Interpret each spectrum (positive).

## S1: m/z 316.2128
85.0654 (3), 105.0335 (50, C7H5O+), 106.0386 (3), 115.0389 (3), 149.0606 (100, C9H9O2+), 150.0650 (12), 159.0655 (10, C7H11O4+), 176.0910 (6, C7H14NO4+), 216.1247 (21, C10H18NO4+), 217.1269 (4), 316.2125 (3, precursor)
-> Tentatively COC(=O)CCC(=O)OCCN1C(C)(C)CC(O)CC1(C)C or a related isomer (C16H29NO5, [M+H]+). A better scan would help confirm this. RT = 88 s.
Candidates for C16H29NO5 [M+H]+, with the chance of each: COC(=O)CCC(=O)OCCN1C(C)(C)CC(O)CC1(C)C, p=0.33; C=C(CC(=O)OC)OOCCN1C(C)(C)CC(O)CC1(C)C, p=0.06; COC(=O)CCC(=O)OCCN1C(C)(C)CCC(O)C1(C)C, p=0.04; other, p=0.57

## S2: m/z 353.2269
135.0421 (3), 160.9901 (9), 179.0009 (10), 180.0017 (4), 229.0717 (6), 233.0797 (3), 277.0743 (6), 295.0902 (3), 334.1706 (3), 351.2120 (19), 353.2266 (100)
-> Ion formula probably C18H34NaO5+. A better scan would help confirm this. RT = 278 s

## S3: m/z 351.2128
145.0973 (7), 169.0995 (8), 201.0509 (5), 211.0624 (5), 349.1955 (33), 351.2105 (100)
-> Ion formula probably C18H32NaO5+. A better scan would help confirm this. RT = 292 s

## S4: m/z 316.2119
84.0815 (7, C5H10N+), 102.0912 (28, C5H12NO+), 103.0949 (4), 105.0342 (47, C7H5O+), 106.0372 (3), 115.0402 (3), 123.1178 (10, C9H15+), 128.1073 (8, C7H14NO+), 149.0598 (100, C9H9O2+), 150.0632 (20), 316.2093 (6, precursor)
-> Tentatively the lipid CAR 9:1;O (C16H29NO5, [M+H]+). A better scan would help confirm this. RT = 144 s

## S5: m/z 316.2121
81.0706 (3), 102.0909 (13, C5H12NO+), 105.0338 (48, C7H5O+), 106.0348 (3), 123.1194 (3), 149.0598 (100, C9H9O2+), 150.0639 (9)
-> Tentatively the lipid CAR 9:1;O (C16H29NO5, [M+H]+). A better scan would help confirm this. RT = 142 s

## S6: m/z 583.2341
95.0489 (4, C6H7O+), 119.0846 (4), 131.0845 (5), 143.0858 (32, C11H11+), 159.1167 (10, C12H15+), 183.1156 (5), 201.1267 (27), 223.1073 (4, C14H16NaO+), 261.1094 (5, C13H18NaO4+), 261.1474 (11), 283.1301 (10), 337.1022 (4, C9H21O13+), 343.1490 (15, C18H24NaO5+), 403.1725 (34, C20H28NaO7+), 404.1725 (8), 463.1912 (46, C22H32NaO9+), 464.1955 (14), 523.2112 (82, C24H36NaO11+ (loss of C2H4O2)), 524.2130 (18), 525.2209 (5), 581.3463 (6), 583.2352 (100, precursor)
-> Ion C26H40NaO13+, likely [M+Na]+ of C26H40O13; structure open. RT = 300 s

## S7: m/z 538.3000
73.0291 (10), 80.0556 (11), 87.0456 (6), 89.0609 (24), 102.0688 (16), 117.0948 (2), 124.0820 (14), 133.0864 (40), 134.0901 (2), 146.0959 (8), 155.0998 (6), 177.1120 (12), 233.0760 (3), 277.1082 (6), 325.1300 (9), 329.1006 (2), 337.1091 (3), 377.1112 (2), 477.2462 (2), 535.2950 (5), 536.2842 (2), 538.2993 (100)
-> Fragments with one fitting formula: 89.0609 C4H9O2+, 87.0456 C4H7O2+, 73.0291 C3H5O2+. RT = 236 s

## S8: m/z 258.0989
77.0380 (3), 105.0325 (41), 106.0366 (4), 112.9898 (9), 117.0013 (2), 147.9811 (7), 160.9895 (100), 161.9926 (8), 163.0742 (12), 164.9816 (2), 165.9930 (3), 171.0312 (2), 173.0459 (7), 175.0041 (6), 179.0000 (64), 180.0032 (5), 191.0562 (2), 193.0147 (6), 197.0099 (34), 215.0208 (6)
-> Reads as metal adduct ion. RT = 270 s

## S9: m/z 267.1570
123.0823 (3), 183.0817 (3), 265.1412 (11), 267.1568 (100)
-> Ion formula probably C15H23O4+. A better scan would help confirm this. RT = 194 s

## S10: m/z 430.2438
99.0447 (7, C5H7O2+), 115.0394 (18, C5H7O3+ (piece *C(=O)CCC(=O)OC)), 123.1174 (10, C9H15+), 159.0658 (34, C7H11O4+ (piece *CCOC(=O)CCC(=O)OC)), 160.0710 (9), 160.9892 (5), 216.1241 (100, C10H18NO4+), 217.1279 (7), 242.1408 (11, C12H20NO4+), 267.1510 (6), 283.1209 (5, C14H19O6+), 430.2440 (10, precursor)
-> Likely COC(=O)CCC(=O)OCCN1C(C)(C)CC(OC(=O)CCC(=O)OC)CC1(C)C (C21H35NO8, [M+H]+). Class: Carboxylic acids and derivatives. RT = 208 s.
Candidates for C21H35NO8 [M+H]+, with the chance of each: COC(=O)CCC(=O)OCCN1C(C)(C)CC(OC(=O)CCC(=O)OC)CC1(C)C, p=0.77; other, p=0.23

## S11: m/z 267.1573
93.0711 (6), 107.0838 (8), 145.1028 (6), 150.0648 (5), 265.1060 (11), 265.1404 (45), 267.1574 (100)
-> Ion formula probably C13H24NaO4+. RT = 195 s

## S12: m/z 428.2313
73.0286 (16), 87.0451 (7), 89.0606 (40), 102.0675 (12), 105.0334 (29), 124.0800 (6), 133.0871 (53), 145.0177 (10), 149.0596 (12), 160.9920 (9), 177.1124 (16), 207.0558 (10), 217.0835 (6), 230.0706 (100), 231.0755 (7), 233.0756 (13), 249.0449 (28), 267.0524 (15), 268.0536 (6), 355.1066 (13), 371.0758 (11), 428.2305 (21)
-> Fragments with one fitting formula: 89.0606 C4H9O2+, 87.0451 C4H7O2+, 73.0286 C3H5O2+. RT = 224 s

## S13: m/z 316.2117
84.0818 (4, C5H10N+), 99.0447 (4), 105.0336 (59, C7H5O+), 115.0406 (7, C5H7O3+), 149.0600 (100, C9H9O2+), 150.0645 (9), 159.0661 (25, C7H11O4+), 176.0925 (13, C7H14NO4+), 177.0936 (4), 216.1245 (48, C10H18NO4+), 217.1254 (7), 316.2133 (10, precursor)
-> Tentatively COC(=O)CCC(=O)OCCN1C(C)(C)CC(O)CC1(C)C or a related isomer (C16H29NO5, [M+H]+). RT = 104 s.
Candidates for C16H29NO5 [M+H]+, with the chance of each: COC(=O)CCC(=O)OCCN1C(C)(C)CC(O)CC1(C)C, p=0.41; C=C(CC(=O)OC)OOCCN1C(C)(C)CC(O)CC1(C)C, p=0.07; COC(=O)CCC(=O)OCCN1C(C)(C)CCC(O)C1(C)C, p=0.05; other, p=0.47

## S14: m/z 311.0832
92.0497 (13, C6H6N+ (piece *c1ccc(N)cc1)), 105.0343 (12, C7H5O+), 108.0457 (33, C6H6NO+), 127.0515 (5, C5H7N2O2+), 147.9859 (3), 149.0617 (15), 154.0628 (11), 155.0680 (5), 156.0122 (26, C6H6NO2S+ (piece *S(=O)(=O)c1ccc(N)cc1)), 156.0778 (100, C6H10N3O2+ (piece *Nc1cc(OC)nc(OC)n1)), 157.0422 (3), 157.0820 (5), 160.9959 (6), 163.0313 (3), 173.0573 (15, C6H9N2O4+), 191.0581 (3), 218.0253 (6), 230.0806 (8), 245.1074 (5), 265.1804 (3), 309.1699 (16), 311.0840 (13, precursor)
-> Likely Sulfadimethoxine, COc1cc(NS(=O)(=O)c2ccc(N)cc2)nc(OC)n1 (C12H14N4O4S, [M+H]+). Class: Benzene and substituted derivatives. RT = 236 s.
Candidates for C12H14N4O4S [M+H]+, with the chance of each: Sulfadimethoxine, COc1cc(NS(=O)(=O)c2ccc(N)cc2)nc(OC)n1, p=0.76; sulphamoprine, COc1cc(OC)nc(NS(=O)(=O)c2ccc(N)cc2)n1, p=0.09; Sulfadoxine, COc1ncnc(NS(=O)(=O)c2ccc(N)cc2)c1OC, p=0.05; other, p=0.10

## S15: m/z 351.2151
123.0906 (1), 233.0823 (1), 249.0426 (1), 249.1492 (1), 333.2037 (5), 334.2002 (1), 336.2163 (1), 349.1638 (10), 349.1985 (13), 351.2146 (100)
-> Ion C18H32NaO5+, likely [M+Na]+ of C18H32O5; structure open. RT = 254 s

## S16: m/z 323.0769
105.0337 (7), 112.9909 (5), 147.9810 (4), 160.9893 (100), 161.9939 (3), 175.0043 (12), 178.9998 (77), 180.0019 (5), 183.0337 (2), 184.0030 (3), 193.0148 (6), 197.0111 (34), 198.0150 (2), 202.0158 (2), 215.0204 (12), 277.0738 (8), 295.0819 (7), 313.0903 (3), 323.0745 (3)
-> Reads as metal adduct ion. RT = 270 s

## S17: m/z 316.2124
99.0447 (6, C5H7O2+), 105.0333 (57, C7H5O+), 115.0404 (7, C5H7O3+), 144.0655 (3), 149.0592 (100, C9H9O2+), 150.0636 (12), 159.0666 (14, C7H11O4+), 176.0925 (3), 213.0452 (3), 216.1239 (30, C10H18NO4+), 316.2099 (6, precursor)
-> Tentatively COC(=O)CCC(=O)OCCN1C(C)(C)CC(O)CC1(C)C or a related isomer (C16H29NO5, [M+H]+). A better scan would help confirm this. RT = 86 s.
Candidates for C16H29NO5 [M+H]+, with the chance of each: COC(=O)CCC(=O)OCCN1C(C)(C)CC(O)CC1(C)C, p=0.33; C=C(CC(=O)OC)OOCCN1C(C)(C)CC(O)CC1(C)C, p=0.06; COC(=O)CCC(=O)OCCN1C(C)(C)CCC(O)C1(C)C, p=0.04; other, p=0.57

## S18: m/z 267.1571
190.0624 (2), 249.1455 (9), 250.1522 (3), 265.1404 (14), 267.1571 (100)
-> Ion formula probably C15H23O4+. A better scan would help confirm this. RT = 188 s

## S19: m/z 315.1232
105.0337 (53, C7H5O+), 149.0348 (2), 149.0603 (100, C9H9O2+), 150.0631 (12)
-> Tentatively Diethylene glycol dibenzoate, O=C(OCCOCCOC(=O)c1ccccc1)c1ccccc1 (C18H18O5, [M+H]+). RT = 117 s.
Candidates for C18H18O5 [M+H]+, with the chance of each: Diethylene glycol dibenzoate, O=C(OCCOCCOC(=O)c1ccccc1)c1ccccc1, p=0.69; other, p=0.31

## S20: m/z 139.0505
66.0341 (5, C4H4N+ (loss of C2H3NO2)), 93.0452 (100, C5H5N2+ (loss of CH2O2)), 94.0313 (6), 94.0485 (13), 95.0608 (9, C5H7N2+ (loss of CO2)), 112.0424 (8), 121.0398 (68, C6H5N2O+ (loss of H2O)), 122.0371 (4), 139.0524 (7)
-> Likely Urocanic acid, O=C(O)C=Cc1cnc[nH]1 (C6H6N2O2, [M+H]+). Class: Azoles. RT = 21 s.
Candidates for C6H6N2O2 [M+H]+, with the chance of each: Urocanic acid, O=C(O)C=Cc1cnc[nH]1, p=0.88; other, p=0.12

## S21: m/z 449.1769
233.0755 (2), 271.2035 (1), 327.1472 (1), 333.0379 (1), 333.0931 (29, C15H18NaO7+), 334.0970 (5), 335.1028 (1), 351.2132 (1), 447.2372 (2), 447.2766 (1), 449.1759 (100, precursor)
-> Ion formula probably C21H30NaO9+. A better scan would help confirm this. RT = 299 s

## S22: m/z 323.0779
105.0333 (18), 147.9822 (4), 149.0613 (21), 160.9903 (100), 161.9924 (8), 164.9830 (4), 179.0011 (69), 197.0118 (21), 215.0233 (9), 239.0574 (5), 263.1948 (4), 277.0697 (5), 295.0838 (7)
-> Reads as metal adduct ion. RT = 278 s

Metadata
Organism or sample type: Homo sapiens
Instrument: maXis
Study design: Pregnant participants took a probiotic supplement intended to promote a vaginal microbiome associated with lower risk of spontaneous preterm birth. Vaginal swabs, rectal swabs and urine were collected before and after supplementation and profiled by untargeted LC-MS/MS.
Material: rectal swab
Treatment: after probiotic supplement
Method: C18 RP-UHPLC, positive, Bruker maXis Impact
Clinical group: pregnant
Title: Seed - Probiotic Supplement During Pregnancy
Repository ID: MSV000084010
